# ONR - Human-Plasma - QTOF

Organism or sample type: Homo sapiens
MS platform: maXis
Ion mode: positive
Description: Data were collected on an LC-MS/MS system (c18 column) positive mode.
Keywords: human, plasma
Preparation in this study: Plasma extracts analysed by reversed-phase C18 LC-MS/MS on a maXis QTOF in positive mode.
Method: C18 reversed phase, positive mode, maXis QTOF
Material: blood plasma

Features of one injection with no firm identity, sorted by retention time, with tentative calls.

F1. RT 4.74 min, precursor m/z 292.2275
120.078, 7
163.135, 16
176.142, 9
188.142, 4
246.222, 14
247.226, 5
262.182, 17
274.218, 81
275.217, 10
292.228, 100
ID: Neutral losses: CH2O2 to 246.222. Composition C18H30NO2+; not identified further. A better scan would help confirm this.

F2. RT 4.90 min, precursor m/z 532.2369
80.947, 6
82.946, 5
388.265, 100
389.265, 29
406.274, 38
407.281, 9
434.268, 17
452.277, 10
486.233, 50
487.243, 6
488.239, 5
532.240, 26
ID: Ion C28H38NO7S+, likely [M+H]+ of C28H37NO7S; structure open.

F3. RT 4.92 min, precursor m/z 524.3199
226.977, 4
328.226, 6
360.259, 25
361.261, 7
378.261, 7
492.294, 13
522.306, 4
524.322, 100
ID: Neutral losses: CH4O to 492.294, C6H10O4 to 378.261. Ion C28H46NO8+, likely [M+H]+ of C28H45NO8; structure open.

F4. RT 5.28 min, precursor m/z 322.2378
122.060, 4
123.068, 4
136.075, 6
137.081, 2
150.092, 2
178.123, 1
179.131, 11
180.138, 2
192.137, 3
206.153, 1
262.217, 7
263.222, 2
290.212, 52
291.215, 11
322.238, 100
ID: Neutral losses: CH4O to 290.212, C2H4O2 to 262.217. Tentatively methyl 12-(5-hydroxy-6-methyl-2-pyridinyl)dodecanoate, COC(=O)CCCCCCCCCCCc1ccc(O)c(C)n1 or a related isomer (C19H31NO3, [M+H]+). Confidence 0.50.
Structure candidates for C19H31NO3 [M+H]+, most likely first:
  methyl 12-(5-hydroxy-6-methyl-2-pyridinyl)dodecanoate, COC(=O)CCCCCCCCCCCc1ccc(O)c(C)n1 (27%)
  none of these (73%)

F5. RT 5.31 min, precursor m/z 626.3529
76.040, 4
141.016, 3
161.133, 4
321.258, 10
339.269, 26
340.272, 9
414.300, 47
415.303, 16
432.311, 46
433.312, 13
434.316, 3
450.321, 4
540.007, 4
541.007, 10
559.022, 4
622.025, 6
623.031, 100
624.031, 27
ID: Ion C32H52NO11+, likely [M+H]+ of C32H51NO11; structure open.

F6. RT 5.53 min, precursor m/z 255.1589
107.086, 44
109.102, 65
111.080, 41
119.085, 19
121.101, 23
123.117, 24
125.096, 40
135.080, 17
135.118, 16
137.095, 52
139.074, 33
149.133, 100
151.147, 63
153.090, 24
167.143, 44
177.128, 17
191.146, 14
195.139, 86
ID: Neutral losses: C2H4O2 to 195.139, C5H8O4 to 123.117. Ion C14H23O4+, likely [M+H]+ of C14H22O4; structure open. Confidence 0.89.

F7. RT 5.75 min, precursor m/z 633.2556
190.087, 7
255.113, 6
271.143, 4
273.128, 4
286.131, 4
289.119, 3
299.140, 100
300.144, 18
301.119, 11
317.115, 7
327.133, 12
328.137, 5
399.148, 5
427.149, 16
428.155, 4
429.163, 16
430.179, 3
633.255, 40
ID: Tentative composition C33H37N4O9+. Confidence 0.66.

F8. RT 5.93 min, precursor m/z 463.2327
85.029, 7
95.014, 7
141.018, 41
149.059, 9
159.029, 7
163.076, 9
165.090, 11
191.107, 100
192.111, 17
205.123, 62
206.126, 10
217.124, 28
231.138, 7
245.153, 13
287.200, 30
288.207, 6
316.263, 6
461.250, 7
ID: Neutral losses: C6H8O6 to 287.200. Low-mass fragments fit 141.018 C6H5O4+. No formula scored well. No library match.

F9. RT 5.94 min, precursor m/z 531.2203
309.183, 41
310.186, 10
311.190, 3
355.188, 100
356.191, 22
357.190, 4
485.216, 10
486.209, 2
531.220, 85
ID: Neutral losses: C6H8O6 to 355.188. Ion C26H36NaO10+, likely [M+Na]+ of C26H36O10; structure open. Confidence 0.90.

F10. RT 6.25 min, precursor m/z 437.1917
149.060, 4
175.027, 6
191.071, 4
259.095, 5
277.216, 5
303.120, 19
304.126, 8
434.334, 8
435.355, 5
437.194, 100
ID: Tentative composition C24H30NaO6+. A better scan would help confirm this.

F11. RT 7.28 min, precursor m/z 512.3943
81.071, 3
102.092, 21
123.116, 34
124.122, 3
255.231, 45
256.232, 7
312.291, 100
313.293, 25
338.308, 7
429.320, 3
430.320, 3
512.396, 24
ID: Low-mass fragments fit 123.116 C9H15+, 102.092 C5H12NO+. No formula scored well. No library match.

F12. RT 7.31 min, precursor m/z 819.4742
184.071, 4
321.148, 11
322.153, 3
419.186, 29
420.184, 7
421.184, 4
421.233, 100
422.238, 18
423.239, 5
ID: Tentative composition C36H78NaO14P2+. Confidence 0.82.

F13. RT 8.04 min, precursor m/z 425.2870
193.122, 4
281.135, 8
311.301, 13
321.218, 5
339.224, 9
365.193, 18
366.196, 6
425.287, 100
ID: Tentative composition C22H42NaO6+.

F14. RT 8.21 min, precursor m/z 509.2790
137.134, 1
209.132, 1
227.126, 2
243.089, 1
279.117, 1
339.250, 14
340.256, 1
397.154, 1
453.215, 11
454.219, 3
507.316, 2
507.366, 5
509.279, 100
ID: Neutral losses: C4H8 to 453.215. Tentative composition C29H43NaO4P+. This ion alone may not settle the call.

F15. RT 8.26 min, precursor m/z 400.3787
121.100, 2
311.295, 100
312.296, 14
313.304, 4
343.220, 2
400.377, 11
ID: Tentatively 2-hydroxyethyl-dimethyl-(2-octadecanoyloxyethyl)azanium, CCCCCCCCCCCCCCCCCC(=O)OCC[N+](C)(C)CCO or a related isomer (C24H50NO3, [M]+). Confidence 0.59.
Structure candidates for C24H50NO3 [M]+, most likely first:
  2-hydroxyethyl-dimethyl-(2-octadecanoyloxyethyl)azanium, CCCCCCCCCCCCCCCCCC(=O)OCC[N+](C)(C)CCO (59%)
  none of these (41%)

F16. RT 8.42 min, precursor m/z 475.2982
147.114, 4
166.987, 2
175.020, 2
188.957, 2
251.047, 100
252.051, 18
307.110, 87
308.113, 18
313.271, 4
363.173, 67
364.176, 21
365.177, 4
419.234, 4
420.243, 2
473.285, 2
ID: Ion C28H44O4P+, likely [M+H]+ of C28H43O4P; structure open. Confidence 0.90.
Structure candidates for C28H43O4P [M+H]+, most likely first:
  bis(2,4-ditert-butylphenyl) hydrogen phosphate, CC(C)(C)c1ccc(OP(=O)(O)Oc2ccc(C(C)(C)C)cc2C(C)(C)C)c(C(C)(C)C)c1 (30%)
  bis(2,6-ditert-butylphenyl) hydrogen phosphate, CC(C)(C)c1cccc(C(C)(C)C)c1OP(=O)(O)Oc1c(C(C)(C)C)cccc1C(C)(C)C (7%)
  CC(C)(C)CC(C)(C)c1ccc(OP(=O)(O)Oc2ccc(C(C)(C)CC(C)(C)C)cc2)cc1 (4%)
  bis(3,5-ditert-butylphenyl) hydrogen phosphate, CC(C)(C)c1cc(OP(=O)(O)Oc2cc(C(C)(C)C)cc(C(C)(C)C)c2)cc(C(C)(C)C)c1 (3%)
  none of these (56%)

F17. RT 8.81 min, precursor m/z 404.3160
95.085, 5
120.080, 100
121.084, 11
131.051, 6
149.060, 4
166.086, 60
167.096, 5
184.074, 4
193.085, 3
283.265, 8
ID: [M+H]+ of C25H41NO3; probably Phe-C16:0, CCCCCCCCCCCCCCCC(=O)NC(Cc1ccccc1)C(=O)O or a near isomer. Class: Carboxylic acids and derivatives. Confidence 0.88.
Structure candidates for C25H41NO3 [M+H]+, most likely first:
  Phe-C16:0, CCCCCCCCCCCCCCCC(=O)NC(Cc1ccccc1)C(=O)O (88%)
  none of these (12%)

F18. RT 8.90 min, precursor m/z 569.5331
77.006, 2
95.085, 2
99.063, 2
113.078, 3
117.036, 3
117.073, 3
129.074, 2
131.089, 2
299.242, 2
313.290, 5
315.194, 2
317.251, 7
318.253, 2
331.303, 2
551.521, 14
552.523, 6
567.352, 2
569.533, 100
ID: Neutral losses: H2O to 551.521. Low-mass fragments fit 95.085 C7H11+. No formula scored well. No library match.

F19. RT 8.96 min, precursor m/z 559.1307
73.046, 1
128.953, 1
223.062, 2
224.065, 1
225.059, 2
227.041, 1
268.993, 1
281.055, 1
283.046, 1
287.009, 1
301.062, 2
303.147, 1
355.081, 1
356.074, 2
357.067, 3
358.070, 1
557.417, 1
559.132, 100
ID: Likely siloxane background ion. A better scan would help confirm this. Confidence 0.93.

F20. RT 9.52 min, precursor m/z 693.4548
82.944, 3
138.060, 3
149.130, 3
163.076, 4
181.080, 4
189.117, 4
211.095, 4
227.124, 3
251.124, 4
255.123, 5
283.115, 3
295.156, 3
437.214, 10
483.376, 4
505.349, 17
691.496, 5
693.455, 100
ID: Tentative composition C37H66NaO10+.

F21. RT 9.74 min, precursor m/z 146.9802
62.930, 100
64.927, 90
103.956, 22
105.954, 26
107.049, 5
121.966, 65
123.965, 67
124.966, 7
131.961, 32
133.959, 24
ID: Likely inorganic or metal-containing ion. Confidence 0.80.

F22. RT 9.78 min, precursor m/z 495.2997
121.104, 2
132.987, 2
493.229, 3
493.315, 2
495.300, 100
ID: Tentative composition C33H39N2O2+. A better scan would help confirm this.

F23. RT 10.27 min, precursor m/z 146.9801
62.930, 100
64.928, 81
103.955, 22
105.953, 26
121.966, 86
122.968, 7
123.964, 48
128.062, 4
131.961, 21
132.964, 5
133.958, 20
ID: Likely inorganic or metal-containing ion. Confidence 0.80.

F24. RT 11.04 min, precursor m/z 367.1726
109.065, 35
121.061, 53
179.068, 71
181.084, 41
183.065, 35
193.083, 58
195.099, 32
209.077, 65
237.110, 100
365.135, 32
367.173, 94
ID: Tentative composition C17H28NaO7+. Confidence 0.67.
Structure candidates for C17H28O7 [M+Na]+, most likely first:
  diethyl 2,4-diacetyl-3-(4-hydroxybutyl)pentanedioate, CCOC(=O)C(C(C)=O)C(CCCCO)C(C(C)=O)C(=O)OCC (16%)
  none of these (84%)

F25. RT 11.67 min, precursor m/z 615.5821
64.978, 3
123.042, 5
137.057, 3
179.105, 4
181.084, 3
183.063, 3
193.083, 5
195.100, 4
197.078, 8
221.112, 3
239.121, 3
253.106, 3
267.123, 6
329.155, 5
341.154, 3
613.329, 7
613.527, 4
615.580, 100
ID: Composition C38H76N2NaO2+; not identified further. This ion alone may not settle the call.
